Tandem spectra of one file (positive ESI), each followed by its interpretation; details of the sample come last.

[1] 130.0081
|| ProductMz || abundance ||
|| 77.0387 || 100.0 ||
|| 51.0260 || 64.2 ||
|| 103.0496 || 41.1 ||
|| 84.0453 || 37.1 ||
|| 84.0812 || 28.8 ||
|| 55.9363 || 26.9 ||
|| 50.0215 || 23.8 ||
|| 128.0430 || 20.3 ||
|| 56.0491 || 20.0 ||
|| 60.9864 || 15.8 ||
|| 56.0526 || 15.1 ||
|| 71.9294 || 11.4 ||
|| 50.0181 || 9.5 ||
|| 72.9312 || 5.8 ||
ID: No confident match or formula. Observed at 28.5 min.

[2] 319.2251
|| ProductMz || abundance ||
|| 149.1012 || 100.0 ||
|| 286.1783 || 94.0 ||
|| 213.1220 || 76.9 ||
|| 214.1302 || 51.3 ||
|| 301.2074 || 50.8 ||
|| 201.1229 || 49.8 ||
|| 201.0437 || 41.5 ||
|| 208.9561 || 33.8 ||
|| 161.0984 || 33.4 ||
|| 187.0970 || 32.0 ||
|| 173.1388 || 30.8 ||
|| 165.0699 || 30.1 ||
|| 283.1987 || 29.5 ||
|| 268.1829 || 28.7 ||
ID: Tentative composition C20H31O3+. The call may need more than this one scan. Much of the strong signal is not assigned to this ion. Observed at 27.0 min.

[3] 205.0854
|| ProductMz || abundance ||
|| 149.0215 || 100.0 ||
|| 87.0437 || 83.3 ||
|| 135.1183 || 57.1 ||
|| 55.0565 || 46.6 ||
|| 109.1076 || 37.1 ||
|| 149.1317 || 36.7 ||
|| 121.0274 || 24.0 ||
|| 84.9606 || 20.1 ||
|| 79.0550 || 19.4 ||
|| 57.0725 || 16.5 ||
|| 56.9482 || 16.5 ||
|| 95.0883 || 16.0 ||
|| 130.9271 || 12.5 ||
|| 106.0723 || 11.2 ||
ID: The ion is C12H13O3+. Much of the strong signal is not assigned to this ion. Observed at 28.5 min.

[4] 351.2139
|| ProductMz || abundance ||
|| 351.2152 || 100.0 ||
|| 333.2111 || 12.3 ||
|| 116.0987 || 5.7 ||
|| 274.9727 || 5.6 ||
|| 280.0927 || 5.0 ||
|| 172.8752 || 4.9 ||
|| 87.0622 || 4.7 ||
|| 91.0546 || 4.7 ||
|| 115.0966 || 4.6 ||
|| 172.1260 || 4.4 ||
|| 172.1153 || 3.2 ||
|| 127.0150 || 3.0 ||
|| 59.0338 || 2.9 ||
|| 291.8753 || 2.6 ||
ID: Low-mass fragments fit 91.0546 C7H7+. Often a marker: 91.0546 (benzyl or tropylium); isomers are possible. Observed at 27.8 min.

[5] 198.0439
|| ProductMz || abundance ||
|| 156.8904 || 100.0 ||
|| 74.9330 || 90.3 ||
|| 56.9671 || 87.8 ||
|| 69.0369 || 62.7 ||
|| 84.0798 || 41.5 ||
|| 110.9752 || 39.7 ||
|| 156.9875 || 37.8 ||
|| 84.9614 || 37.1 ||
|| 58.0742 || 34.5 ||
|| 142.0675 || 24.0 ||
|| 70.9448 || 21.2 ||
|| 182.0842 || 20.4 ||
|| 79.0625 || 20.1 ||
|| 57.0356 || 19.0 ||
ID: No confident match or formula. Observed at 28.4 min.

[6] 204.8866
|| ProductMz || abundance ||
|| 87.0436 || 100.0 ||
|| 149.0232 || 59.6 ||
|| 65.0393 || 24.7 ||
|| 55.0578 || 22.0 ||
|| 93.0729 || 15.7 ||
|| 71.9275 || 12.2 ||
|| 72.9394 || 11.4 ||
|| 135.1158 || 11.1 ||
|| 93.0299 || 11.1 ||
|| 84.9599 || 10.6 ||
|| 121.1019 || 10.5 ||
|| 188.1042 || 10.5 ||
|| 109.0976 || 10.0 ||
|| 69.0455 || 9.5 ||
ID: No annotation. Observed at 28.8 min.

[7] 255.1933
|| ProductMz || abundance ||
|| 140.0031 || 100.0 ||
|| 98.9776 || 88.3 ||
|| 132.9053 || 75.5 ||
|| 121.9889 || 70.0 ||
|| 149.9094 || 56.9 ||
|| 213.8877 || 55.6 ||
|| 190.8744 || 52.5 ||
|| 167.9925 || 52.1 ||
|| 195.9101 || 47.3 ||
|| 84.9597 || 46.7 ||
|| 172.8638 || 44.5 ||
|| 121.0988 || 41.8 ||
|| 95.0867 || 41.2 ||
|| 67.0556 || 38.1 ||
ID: No confident match or formula. Observed at 28.4 min.

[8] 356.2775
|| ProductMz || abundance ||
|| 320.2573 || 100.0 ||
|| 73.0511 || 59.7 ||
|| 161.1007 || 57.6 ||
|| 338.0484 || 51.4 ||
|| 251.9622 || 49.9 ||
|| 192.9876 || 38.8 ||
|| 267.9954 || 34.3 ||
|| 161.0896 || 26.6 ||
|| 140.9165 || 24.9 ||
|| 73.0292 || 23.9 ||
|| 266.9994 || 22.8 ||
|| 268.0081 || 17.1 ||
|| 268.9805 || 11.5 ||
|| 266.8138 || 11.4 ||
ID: Mass differences fit 2 H2O to 320.2573. Low-mass fragments fit 73.0292 C3H5O2+. Observed at 26.7 min.

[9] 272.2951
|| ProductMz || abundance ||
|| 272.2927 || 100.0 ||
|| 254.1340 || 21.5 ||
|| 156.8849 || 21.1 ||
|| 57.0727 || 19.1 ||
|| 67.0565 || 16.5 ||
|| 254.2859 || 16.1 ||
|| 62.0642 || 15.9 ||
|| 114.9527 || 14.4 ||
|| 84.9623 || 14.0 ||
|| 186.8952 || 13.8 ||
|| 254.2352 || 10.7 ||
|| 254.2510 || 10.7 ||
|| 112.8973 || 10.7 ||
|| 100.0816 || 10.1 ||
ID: Mass differences fit H2O to 254.2859. Observed at 29.2 min.

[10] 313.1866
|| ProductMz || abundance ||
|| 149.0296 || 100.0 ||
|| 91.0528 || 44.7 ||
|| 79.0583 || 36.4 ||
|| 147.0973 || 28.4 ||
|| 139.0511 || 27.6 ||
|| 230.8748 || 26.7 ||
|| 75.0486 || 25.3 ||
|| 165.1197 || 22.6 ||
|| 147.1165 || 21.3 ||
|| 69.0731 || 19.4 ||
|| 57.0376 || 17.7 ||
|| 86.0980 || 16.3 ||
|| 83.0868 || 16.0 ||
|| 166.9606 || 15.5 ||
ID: Low-mass fragments fit 147.1165 C11H15+, 83.0868 C6H11+. Observed at 27.2 min.

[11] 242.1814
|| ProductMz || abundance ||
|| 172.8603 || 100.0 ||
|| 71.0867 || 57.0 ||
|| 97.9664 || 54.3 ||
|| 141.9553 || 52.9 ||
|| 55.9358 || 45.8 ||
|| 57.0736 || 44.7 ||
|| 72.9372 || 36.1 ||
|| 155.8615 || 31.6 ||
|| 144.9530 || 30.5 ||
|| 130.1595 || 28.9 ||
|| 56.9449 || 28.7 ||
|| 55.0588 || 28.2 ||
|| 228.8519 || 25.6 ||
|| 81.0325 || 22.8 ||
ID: Not annotated. Observed at 26.2 min.

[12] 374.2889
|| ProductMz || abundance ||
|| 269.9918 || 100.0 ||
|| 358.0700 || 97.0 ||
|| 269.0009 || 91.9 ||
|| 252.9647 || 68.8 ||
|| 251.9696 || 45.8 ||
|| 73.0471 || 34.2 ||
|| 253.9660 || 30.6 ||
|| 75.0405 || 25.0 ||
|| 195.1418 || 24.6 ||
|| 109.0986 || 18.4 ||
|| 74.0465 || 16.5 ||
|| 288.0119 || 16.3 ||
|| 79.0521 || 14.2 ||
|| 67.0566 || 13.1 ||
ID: Tentative composition C20H40NO5+. The call may need more than this one scan. Much of the strong signal is not assigned to this ion. Observed at 28.9 min.

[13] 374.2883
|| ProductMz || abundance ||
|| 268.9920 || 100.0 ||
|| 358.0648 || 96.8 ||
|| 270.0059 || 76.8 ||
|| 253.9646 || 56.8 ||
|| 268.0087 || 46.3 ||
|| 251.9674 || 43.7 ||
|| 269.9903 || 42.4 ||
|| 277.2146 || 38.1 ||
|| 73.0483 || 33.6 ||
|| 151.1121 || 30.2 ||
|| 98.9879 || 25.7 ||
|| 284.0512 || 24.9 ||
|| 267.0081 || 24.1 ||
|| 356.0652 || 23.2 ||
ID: No annotation. Observed at 27.6 min.

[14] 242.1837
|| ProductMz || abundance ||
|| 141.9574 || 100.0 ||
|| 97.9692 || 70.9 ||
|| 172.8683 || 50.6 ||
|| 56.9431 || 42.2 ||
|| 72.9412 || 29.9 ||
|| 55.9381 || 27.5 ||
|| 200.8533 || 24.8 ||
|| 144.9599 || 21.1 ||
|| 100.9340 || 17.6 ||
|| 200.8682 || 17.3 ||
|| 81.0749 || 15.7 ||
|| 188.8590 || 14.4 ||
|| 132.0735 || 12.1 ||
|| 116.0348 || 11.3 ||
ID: No confident match or formula. Observed at 26.7 min.

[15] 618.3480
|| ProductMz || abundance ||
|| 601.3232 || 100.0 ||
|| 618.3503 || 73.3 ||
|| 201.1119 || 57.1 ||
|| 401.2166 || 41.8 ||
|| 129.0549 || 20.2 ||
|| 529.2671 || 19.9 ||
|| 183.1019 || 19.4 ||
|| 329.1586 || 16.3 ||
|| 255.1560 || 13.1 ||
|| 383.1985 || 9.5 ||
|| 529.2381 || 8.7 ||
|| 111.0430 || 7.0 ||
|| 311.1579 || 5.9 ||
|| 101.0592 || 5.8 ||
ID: Likely (AA-BD)3 cyclic, O=C1CCCCC(=O)OCCCCOC(=O)CCCCC(=O)OCCCCOC(=O)CCCCC(=O)OCCCCO1 (C30H48O12, [M+NH4]+). Likely class: Carboxylic acids and derivatives. (p = 0.77). Observed at 29.5 min.
Peaks:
101.0592 C5H9O2+
129.0549 C6H9O3+
183.1019 C10H15O3+
201.1119 C10H17O4+
329.1586 C16H25O7+
401.2166 C20H33O8+
529.2671 C26H41O11+ loss of C4H11NO
601.3232 C30H49O12+ loss of NH3
618.3503 precursor
Ranked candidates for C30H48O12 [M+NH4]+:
(AA-BD)3 cyclic, O=C1CCCCC(=O)OCCCCOC(=O)CCCCC(=O)OCCCCOC(=O)CCCCC(=O)OCCCCO1, p=0.77
none of these, p=0.23

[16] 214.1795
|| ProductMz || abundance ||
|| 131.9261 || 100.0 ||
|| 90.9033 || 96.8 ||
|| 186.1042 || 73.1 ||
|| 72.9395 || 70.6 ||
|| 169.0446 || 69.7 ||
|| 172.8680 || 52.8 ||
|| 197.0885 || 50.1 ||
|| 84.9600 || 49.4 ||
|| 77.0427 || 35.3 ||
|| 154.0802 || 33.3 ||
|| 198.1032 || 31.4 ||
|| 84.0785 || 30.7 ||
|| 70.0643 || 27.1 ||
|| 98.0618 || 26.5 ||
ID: Tentative composition C12H24NO2+. Much of the strong signal is not assigned to this ion. Observed at 28.8 min.

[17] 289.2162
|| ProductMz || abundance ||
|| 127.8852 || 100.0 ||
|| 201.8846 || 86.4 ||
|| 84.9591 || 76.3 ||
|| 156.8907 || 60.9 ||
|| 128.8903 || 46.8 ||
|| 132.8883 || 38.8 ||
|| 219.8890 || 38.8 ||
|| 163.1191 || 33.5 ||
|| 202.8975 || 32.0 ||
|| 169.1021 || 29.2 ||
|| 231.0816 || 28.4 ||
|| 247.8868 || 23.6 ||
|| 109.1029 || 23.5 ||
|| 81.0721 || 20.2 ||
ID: No annotation. Observed at 26.0 min.

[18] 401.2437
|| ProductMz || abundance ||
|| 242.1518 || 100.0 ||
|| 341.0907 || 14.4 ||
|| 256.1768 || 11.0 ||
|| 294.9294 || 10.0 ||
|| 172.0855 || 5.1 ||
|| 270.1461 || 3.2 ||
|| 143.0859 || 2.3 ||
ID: Formula candidates: C23H33N2O4+ (63% of fragment height). Observed at 27.2 min.

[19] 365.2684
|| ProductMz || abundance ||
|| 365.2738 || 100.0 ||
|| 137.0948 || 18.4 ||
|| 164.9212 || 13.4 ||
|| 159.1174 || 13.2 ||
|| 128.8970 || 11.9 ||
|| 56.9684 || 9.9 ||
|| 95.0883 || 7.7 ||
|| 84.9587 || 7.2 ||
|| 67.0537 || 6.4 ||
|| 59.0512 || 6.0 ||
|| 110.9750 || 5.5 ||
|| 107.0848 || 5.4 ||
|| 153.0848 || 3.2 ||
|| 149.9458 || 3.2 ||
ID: Low-mass fragments fit 159.1174 C12H15+, 67.0537 C5H7+. Observed at 27.5 min.

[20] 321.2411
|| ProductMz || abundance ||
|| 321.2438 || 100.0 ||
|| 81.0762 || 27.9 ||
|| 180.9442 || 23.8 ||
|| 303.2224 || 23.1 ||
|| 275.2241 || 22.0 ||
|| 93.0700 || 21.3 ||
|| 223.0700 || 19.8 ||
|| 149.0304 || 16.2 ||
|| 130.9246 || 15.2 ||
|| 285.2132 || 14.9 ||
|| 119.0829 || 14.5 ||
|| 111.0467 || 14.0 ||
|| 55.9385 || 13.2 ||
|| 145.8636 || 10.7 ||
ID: Low-mass fragments fit 93.0700 C7H9+. Observed at 27.4 min.

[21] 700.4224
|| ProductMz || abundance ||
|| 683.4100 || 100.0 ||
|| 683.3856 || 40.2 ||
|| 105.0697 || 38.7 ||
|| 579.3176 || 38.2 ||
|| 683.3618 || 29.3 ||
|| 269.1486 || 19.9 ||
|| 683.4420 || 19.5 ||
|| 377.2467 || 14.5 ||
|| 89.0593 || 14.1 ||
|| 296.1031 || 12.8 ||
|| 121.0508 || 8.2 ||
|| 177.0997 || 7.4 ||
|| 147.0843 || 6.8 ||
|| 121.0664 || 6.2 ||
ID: Low-mass fragments fit 105.0697 C8H9+, 89.0593 C4H9O2+. Observed at 27.7 min.

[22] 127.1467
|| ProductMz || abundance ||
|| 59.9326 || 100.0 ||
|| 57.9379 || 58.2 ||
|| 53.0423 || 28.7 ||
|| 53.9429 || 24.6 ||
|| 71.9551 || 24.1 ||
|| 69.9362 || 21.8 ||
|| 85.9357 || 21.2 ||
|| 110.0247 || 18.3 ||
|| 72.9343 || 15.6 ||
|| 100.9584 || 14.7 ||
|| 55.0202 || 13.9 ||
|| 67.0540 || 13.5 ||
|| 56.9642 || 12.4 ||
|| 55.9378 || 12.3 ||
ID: Unknown. Observed at 28.4 min.

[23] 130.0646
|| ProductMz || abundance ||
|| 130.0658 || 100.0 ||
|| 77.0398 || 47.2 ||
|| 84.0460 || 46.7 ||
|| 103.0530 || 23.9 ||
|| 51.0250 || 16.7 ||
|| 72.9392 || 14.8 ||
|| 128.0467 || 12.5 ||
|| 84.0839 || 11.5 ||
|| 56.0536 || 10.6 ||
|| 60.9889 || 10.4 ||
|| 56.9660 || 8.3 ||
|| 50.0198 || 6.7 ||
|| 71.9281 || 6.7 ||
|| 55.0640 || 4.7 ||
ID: Tentative composition C9H8N+. The call may need more than this one scan. Observed at 28.5 min.

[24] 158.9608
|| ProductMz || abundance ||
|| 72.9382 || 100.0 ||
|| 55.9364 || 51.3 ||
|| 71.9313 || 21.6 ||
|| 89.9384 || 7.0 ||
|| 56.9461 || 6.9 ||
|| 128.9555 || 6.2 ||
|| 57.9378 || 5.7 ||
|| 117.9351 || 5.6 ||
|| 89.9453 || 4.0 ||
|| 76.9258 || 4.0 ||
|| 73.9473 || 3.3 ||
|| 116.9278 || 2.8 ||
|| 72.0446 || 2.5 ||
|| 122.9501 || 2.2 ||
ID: Reads as inorganic or metal-containing ion. (p = 0.80). Observed at 28.5 min.

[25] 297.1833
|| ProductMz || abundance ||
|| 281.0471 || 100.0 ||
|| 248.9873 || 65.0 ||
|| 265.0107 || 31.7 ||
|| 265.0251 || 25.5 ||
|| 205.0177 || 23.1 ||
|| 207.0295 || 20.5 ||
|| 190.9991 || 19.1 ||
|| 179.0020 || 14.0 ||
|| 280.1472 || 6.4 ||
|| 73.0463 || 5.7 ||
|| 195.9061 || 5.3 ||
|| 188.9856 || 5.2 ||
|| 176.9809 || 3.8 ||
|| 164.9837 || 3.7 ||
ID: Reads as siloxane background ion. (p = 0.95). Observed at 28.6 min.

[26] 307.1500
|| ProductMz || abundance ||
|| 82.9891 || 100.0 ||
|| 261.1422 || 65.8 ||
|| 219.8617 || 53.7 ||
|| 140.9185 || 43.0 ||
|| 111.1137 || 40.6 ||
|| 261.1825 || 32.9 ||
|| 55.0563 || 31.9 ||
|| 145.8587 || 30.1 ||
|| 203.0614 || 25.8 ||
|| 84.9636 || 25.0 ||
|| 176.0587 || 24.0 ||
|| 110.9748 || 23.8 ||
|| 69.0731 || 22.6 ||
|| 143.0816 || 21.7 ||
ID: Low-mass fragments fit 143.0816 C6H11N2O2+. Observed at 26.4 min.

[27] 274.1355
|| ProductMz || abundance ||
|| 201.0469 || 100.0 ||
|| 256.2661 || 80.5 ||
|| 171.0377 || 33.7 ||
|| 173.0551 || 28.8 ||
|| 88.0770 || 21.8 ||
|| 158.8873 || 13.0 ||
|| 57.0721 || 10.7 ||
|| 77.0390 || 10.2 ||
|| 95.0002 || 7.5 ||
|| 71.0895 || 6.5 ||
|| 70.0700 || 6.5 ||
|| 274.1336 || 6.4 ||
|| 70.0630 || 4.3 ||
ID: Low-mass fragments fit 77.0390 C6H5+. Observed at 28.7 min.

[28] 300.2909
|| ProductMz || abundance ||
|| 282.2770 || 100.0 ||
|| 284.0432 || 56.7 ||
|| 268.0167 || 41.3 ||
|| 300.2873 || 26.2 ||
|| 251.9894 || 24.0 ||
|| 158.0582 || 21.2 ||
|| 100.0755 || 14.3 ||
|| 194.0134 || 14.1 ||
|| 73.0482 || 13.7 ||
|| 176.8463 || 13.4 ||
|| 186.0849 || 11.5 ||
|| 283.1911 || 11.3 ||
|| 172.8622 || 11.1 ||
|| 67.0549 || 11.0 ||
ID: Tentative composition C18H38NO2+. This scan alone may not settle the call. Much of the strong signal is not assigned to this ion. Observed at 29.3 min.

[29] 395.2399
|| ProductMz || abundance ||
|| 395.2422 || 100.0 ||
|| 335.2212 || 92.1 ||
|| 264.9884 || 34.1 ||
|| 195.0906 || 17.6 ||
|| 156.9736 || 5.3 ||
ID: Tentative composition C20H36NaO6+. (p = 0.72). Observed at 27.0 min.
Peaks:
156.9736 C3H2NaO6+
395.2422 precursor

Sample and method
Source given for the study: vinegar
Instrument: Agilent 5977B,  TripleTOF5600
Sample: material: commercial vinegar
Project: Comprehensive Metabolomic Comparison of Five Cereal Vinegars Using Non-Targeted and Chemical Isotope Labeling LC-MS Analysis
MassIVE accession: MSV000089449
